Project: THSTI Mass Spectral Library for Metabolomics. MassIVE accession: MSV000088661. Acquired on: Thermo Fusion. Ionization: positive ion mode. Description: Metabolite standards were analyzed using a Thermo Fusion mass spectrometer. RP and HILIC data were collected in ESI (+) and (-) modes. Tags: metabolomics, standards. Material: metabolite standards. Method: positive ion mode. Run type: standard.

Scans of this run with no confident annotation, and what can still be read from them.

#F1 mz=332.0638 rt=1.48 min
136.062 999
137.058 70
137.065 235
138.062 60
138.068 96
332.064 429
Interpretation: Small ions: 136.062 C5H6N5+. Possible markers: 136.062 (protonated adenine). Ranked ion formulas (unconfirmed): C14H14N5OS2+ (score 0.13, explains 44%). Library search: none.

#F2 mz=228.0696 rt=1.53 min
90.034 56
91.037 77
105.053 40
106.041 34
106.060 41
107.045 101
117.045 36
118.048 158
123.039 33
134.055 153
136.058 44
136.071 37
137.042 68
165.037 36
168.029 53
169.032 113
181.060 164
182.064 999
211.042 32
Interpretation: Composition C9H11N2O5+; not identified further. What was isolated is the M+1 isotope of that ion.

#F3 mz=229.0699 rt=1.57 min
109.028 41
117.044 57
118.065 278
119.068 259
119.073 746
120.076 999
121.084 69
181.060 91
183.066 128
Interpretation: Small ions: 118.065 C8H8N+, 117.044 C7H5N2+. No confident formula. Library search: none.
